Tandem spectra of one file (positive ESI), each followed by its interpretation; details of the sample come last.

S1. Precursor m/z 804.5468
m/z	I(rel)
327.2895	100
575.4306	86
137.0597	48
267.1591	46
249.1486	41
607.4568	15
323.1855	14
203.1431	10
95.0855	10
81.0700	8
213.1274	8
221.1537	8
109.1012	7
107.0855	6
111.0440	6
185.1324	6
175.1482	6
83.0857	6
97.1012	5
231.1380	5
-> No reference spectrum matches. No formula scored well. By mass alone: 111.0440 C6H7O2+, 109.1012 C8H13+, 107.0855 C8H11+, 97.1012 C7H13+, 95.0855 C7H11+, 83.0857 C6H11+, 81.0700 C6H9+. It comes off at 489 s.

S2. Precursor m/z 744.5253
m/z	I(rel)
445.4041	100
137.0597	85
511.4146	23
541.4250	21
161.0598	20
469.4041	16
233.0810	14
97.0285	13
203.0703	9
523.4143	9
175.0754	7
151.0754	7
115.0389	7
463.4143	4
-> Tentative composition C40H74NO11+. It comes off at 489 s.
Assigned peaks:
463.4143 C30H55O3+
445.4041 C30H53O2+
233.0810 C13H13O4+
203.0703 C12H11O3+
175.0754 C11H11O2+
161.0598 C10H9O2+
151.0754 C9H11O2+
137.0597 C8H9O2+
115.0389 C5H7O3+
97.0285 C5H5O2+

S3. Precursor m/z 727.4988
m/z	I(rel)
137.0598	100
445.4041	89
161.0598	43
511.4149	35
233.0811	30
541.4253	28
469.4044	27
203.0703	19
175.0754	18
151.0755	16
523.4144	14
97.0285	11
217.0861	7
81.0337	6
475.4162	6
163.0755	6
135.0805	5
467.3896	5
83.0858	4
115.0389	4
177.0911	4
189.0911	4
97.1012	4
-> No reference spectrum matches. No formula scored well. By mass alone: 97.0285 C5H5O2+, 81.0337 C5H5O+. It comes off at 489 s.

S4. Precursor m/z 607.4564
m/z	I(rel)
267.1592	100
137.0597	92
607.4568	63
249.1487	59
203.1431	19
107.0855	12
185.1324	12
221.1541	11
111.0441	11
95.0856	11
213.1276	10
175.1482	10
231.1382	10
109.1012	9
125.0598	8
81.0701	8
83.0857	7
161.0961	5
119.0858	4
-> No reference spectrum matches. Tentative formulas, best first: C36H63O7+, score 0.54. If right, neutral C36H62O7, [M+H]+. Assuming C36H63O7+: fragments: 267.1592 C15H23O4+, 249.1487 C15H21O3+, 231.1382 C15H19O2+, 221.1541 C14H21O2+, 213.1276 C15H17O+, 203.1431 C14H19O+, 185.1324 C14H17+, 175.1482 C13H19+, 161.0961 C11H13O+, 137.0597 C8H9O2+, 125.0598 C7H9O2+, 119.0858 C9H11+, 111.0441 C6H7O2+, 109.1012 C8H13+, 107.0855 C8H11+, 95.0856 C7H11+, 83.0857 C6H11+, 81.0701 C6H9+. It comes off at 490 s.

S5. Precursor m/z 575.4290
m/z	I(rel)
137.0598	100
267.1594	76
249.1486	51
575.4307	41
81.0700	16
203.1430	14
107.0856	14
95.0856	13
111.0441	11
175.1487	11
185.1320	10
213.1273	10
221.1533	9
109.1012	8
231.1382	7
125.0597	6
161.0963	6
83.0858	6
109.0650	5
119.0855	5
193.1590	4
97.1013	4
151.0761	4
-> Tentative composition C35H59O6+. This ion alone may not settle the call. It comes off at 491 s.
Assigned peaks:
575.4307 precursor
267.1594 C15H23O4+
249.1486 C15H21O3+
231.1382 C15H19O2+
221.1533 C14H21O2+
213.1273 C15H17O+
203.1430 C14H19O+
193.1590 C13H21O+
185.1320 C14H17+
175.1487 C13H19+
161.0963 C11H13O+
151.0761 C9H11O2+
137.0598 C8H9O2+
125.0597 C7H9O2+
119.0855 C9H11+
111.0441 C6H7O2+
109.1012 C8H13+
109.0650 C7H9O+
107.0856 C8H11+
97.1013 C7H13+
95.0856 C7H11+
83.0858 C6H11+
81.0700 C6H9+

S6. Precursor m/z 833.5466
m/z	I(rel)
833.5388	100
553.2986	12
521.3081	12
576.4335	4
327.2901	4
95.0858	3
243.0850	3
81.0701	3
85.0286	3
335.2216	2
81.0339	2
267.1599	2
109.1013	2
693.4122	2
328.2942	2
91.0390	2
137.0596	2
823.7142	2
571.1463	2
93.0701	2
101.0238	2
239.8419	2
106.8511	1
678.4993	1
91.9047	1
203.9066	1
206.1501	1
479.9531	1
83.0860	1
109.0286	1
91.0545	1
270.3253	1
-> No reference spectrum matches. No formula scored well. By mass alone: 109.1013 C8H13+, 109.0286 C6H5O2+, 101.0238 C4H5O3+, 95.0858 C7H11+, 93.0701 C7H9+, 91.0545 C7H7+, 91.0390 C3H7O3+, 85.0286 C4H5O2+, 83.0860 C6H11+, 81.0701 C6H9+, 81.0339 C5H5O+. It comes off at 491 s.

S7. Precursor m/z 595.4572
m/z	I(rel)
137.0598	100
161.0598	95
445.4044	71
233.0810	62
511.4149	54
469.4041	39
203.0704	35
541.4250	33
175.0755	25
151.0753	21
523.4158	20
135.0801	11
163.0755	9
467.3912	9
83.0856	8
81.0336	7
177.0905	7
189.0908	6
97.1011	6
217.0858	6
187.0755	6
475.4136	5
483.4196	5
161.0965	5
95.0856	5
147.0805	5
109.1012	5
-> Likely formula C35H62O7 ([M+H]+, ion C35H63O7+). Class: Organooxygen compounds. It comes off at 491 s.
Assigned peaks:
541.4250 C35H57O4+
523.4158 C35H55O3+
511.4149 C34H55O3+
483.4196 C33H55O2+
475.4136 C31H55O3+
469.4041 C32H53O2+
445.4044 C30H53O2+
233.0810 C13H13O4+
217.0858 C13H13O3+
203.0704 C12H11O3+
189.0908 C12H13O2+
187.0755 C12H11O2+
177.0905 C11H13O2+
175.0755 C11H11O2+
163.0755 C10H11O2+
161.0965 C11H13O+
161.0598 C10H9O2+
151.0753 C9H11O2+
147.0805 C10H11O+
137.0598 C8H9O2+
135.0801 C9H11O+
109.1012 C8H13+
97.1011 C7H13+
95.0856 C7H11+
83.0856 C6H11+
81.0336 C5H5O+

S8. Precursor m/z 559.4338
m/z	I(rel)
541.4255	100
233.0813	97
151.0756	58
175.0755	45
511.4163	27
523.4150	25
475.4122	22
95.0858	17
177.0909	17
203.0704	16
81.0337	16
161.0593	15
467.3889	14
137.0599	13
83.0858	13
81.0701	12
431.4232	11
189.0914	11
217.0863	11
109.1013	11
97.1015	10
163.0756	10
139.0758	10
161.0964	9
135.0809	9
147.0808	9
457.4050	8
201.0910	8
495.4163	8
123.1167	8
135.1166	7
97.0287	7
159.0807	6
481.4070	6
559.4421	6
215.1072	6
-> Tentative composition C35H59O5+. This ion alone may not settle the call. It comes off at 492 s.
Assigned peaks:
559.4421 precursor
541.4255 C35H57O4+
523.4150 C35H55O3+
511.4163 C34H55O3+
467.3889 C32H51O2+
457.4050 C31H53O2+
233.0813 C13H13O4+
217.0863 C13H13O3+
215.1072 C14H15O2+
203.0704 C12H11O3+
201.0910 C13H13O2+
189.0914 C12H13O2+
177.0909 C11H13O2+
175.0755 C11H11O2+
163.0756 C10H11O2+
161.0964 C11H13O+
161.0593 C10H9O2+
159.0807 C11H11O+
151.0756 C9H11O2+
147.0808 C10H11O+
139.0758 C8H11O2+
137.0599 C8H9O2+
135.1166 C10H15+
135.0809 C9H11O+
123.1167 C9H15+
109.1013 C8H13+
97.1015 C7H13+
97.0287 C5H5O2+
95.0858 C7H11+
83.0858 C6H11+
81.0701 C6H9+
81.0337 C5H5O+

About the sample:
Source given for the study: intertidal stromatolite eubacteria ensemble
Mass spectrometer: Q Exactive
Preparation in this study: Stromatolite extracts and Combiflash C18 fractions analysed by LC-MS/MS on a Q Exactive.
This injection: setting: intertidal pool
Data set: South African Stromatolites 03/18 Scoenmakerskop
